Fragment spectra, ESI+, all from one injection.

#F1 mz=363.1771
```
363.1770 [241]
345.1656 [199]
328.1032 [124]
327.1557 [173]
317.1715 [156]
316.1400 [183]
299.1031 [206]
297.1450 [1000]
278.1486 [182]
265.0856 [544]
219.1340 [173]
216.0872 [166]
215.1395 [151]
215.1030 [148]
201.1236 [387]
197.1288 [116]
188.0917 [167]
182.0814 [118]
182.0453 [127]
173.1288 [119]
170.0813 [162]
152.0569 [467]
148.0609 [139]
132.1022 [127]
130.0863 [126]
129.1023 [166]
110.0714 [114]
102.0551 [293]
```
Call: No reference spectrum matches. No confident formula. Mass differences fit 2 H2O to 327.1557, CH2O2 to 317.1715, C6H10O5 to 201.1236. Fragments with one fitting formula: 170.0813 C8H12NO3+, 129.1023 C6H13N2O+, 102.0551 C4H8NO2+. Elutes at 0.7 min.

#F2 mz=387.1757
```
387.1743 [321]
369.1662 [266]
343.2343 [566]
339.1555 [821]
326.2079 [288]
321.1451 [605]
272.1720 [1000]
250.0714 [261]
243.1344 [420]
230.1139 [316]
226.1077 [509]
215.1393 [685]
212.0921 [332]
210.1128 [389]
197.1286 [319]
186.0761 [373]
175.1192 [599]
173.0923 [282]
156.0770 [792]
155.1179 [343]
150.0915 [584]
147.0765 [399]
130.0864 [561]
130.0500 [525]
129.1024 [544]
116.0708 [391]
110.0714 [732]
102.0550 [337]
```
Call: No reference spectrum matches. No confident formula. Mass differences fit H2O to 369.1662. Fragments with one fitting formula: 156.0770 C6H10N3O2+, 150.0915 C9H12NO+, 110.0714 C5H8N3+. Elutes at 0.7 min.

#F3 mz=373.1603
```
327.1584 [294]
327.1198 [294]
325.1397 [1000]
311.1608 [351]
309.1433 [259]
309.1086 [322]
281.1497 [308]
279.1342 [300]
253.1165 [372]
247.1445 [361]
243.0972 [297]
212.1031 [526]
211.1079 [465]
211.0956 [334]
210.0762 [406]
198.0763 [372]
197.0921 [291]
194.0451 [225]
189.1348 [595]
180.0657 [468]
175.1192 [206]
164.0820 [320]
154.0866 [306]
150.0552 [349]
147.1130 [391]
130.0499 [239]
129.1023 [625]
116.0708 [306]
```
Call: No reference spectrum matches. No confident formula. Mass differences fit C2H6O to 327.1198, CH2O2 + H2O to 309.1433, C6H10O5 to 211.1079. Fragments with one fitting formula: 154.0866 C8H12NO2+, 147.1130 C6H15N2O2+, 129.1023 C6H13N2O+. Elutes at 0.9 min.

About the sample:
Species: Streptomyces sp. OK210
MS platform: Q Exactive
Study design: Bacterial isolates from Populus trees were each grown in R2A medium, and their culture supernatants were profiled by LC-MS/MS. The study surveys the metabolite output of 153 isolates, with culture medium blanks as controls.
Material: culture supernatant
Strain: Streptomyces sp. OK210
Medium: R2A
Method: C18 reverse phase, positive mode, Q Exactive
Extract: methanol-water (1:1)
Dataset: Populus trees 153 microbial isolates
